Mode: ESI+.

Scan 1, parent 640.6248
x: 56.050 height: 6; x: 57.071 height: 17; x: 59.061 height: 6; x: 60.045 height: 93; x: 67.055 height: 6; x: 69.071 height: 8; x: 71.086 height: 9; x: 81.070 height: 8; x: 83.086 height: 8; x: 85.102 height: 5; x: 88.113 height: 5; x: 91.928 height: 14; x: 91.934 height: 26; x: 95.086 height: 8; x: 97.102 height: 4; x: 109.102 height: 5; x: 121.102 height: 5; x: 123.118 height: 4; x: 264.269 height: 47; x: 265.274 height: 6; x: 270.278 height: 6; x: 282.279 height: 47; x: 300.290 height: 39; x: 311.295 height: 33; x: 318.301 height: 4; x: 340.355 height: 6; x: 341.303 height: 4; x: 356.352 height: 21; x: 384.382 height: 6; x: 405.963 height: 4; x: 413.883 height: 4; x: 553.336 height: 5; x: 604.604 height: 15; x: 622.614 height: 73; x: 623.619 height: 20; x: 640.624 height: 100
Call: Tentatively the lipid Cer 40:0;O3 (C40H81NO4, [M+H]+). Eluted at 860 s.
Peak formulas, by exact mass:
  56.050: C3H6N+
  57.071: C4H9+
  60.045: C2H6NO+
  67.055: C5H7+
  69.071: C5H9+
  71.086: C5H11+
  81.070: C6H9+
  83.086: C6H11+
  85.102: C6H13+
  88.113: C5H14N+
  95.086: C7H11+
  97.102: C7H13+
  109.102: C8H13+
  121.102: C9H13+
  123.118: C9H15+
  264.269: C18H34N+
  282.279: C18H36NO+
  300.290: C18H38NO2+
  311.295: C20H39O2+
  318.301: C18H40NO3+
  356.352: C22H46NO2+
  604.604: C40H78NO2+ (2 H2O lost)
  622.614: C40H80NO3+ (H2O lost)
  640.624: C40H82NO4+ (precursor)

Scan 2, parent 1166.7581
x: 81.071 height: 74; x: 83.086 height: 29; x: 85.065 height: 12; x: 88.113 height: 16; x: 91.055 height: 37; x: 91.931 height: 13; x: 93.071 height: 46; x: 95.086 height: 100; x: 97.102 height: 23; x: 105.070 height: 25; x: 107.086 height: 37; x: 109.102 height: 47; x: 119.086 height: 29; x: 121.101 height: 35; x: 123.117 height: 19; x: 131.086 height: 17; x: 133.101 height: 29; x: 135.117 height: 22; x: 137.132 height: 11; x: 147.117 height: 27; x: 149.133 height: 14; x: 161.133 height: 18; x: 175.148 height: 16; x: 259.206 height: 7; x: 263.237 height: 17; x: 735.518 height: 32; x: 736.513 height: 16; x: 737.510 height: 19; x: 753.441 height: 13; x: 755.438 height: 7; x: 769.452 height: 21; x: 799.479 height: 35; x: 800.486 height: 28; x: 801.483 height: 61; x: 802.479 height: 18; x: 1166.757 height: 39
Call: By mass alone: 149.133 C11H17+, 135.117 C10H15+, 131.086 C10H11+, 123.117 C9H15+, 121.101 C9H13+, 119.086 C9H11+, 109.102 C8H13+, 107.086 C8H11+, 105.070 C8H9+, 97.102 C7H13+, 95.086 C7H11+, 93.071 C7H9+, 91.055 C7H7+, 88.113 C5H14N+, 83.086 C6H11+, 81.071 C6H9+. Eluted at 860 s.

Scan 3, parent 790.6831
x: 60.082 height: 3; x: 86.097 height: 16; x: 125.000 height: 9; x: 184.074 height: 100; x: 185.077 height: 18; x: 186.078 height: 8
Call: Likely the lipid SM 40:0;O2 (C45H93N2O6P, [M+H]+). What was isolated is the M+1 isotope of that ion. Eluted at 862 s.

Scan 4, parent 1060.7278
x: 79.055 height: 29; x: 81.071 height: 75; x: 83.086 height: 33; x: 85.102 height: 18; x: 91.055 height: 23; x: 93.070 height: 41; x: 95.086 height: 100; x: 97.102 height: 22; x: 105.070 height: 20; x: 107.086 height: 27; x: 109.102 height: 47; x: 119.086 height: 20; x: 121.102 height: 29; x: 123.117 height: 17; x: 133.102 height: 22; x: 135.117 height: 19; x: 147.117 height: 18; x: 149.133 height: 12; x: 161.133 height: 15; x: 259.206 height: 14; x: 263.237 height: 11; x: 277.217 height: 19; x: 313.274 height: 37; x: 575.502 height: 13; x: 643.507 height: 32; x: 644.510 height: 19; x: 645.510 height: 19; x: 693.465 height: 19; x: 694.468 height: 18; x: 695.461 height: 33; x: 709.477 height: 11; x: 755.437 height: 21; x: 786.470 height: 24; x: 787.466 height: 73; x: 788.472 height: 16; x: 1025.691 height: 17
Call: Precursor loses H2O + NH3 to 1025.691. By mass alone: 161.133 C12H17+, 149.133 C11H17+, 133.102 C10H13+, 123.117 C9H15+, 121.102 C9H13+, 119.086 C9H11+, 109.102 C8H13+, 107.086 C8H11+, 105.070 C8H9+, 97.102 C7H13+, 95.086 C7H11+, 93.070 C7H9+, 91.055 C7H7+, 85.102 C6H13+, 83.086 C6H11+, 81.071 C6H9+, 79.055 C6H7+. Eluted at 863 s.

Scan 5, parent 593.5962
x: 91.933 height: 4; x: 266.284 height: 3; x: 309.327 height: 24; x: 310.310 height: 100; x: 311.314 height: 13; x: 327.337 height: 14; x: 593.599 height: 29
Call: [M+H]+ of C38H76N2O2; probably CCCCCCCCCCCCCCCCCC(=O)NCCNC(=O)CCCCCCCCCCCCCCCCC or a near isomer. Eluted at 863 s.
Peak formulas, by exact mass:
  309.327: C20H41N2+
  310.310: C20H40NO+
  327.337: C20H43N2O+
  593.599: C38H77N2O2+ (precursor)
Ranked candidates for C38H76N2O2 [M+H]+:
  0.75 CCCCCCCCCCCCCCCCCC(=O)NCCNC(=O)CCCCCCCCCCCCCCCCC
  0.25 not listed

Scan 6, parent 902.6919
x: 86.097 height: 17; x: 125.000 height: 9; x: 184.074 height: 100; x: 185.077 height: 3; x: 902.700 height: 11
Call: Tentative composition C50H97NO10P+. Eluted at 864 s.
Peak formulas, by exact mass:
  86.097: C5H12N+
  125.000: C2H6O4P+

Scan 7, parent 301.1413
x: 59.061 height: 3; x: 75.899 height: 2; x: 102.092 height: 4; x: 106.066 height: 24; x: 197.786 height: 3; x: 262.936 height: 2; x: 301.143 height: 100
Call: By mass alone: 106.066 C7H8N+, 59.061 C2H7N2+. Eluted at 865 s.

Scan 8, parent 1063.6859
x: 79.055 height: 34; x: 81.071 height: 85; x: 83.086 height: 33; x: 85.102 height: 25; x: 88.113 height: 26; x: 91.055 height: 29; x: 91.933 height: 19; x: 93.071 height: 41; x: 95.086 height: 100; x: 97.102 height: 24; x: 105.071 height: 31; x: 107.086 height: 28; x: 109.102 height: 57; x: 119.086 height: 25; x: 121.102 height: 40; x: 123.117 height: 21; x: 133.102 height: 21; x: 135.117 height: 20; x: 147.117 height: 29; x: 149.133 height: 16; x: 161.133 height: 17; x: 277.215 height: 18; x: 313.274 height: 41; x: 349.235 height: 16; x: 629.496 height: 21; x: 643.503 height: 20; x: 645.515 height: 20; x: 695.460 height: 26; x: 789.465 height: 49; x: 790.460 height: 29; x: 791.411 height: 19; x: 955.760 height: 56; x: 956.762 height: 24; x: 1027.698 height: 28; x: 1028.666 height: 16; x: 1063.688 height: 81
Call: By mass alone: 149.133 C11H17+, 135.117 C10H15+, 133.102 C10H13+, 123.117 C9H15+, 121.102 C9H13+, 119.086 C9H11+, 109.102 C8H13+, 107.086 C8H11+, 105.071 C8H9+, 97.102 C7H13+, 95.086 C7H11+, 93.071 C7H9+, 91.055 C7H7+, 88.113 C5H14N+, 85.102 C6H13+, 83.086 C6H11+, 81.071 C6H9+, 79.055 C6H7+. Eluted at 866 s.

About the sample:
Species: Homo sapiens
MS platform: Q-Exactive
Preparation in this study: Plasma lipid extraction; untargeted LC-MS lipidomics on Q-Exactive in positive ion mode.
Method: positive mode LC-MS, Q-Exactive
Material: plasma
Clinical group: early-stage lung cancer
Dataset: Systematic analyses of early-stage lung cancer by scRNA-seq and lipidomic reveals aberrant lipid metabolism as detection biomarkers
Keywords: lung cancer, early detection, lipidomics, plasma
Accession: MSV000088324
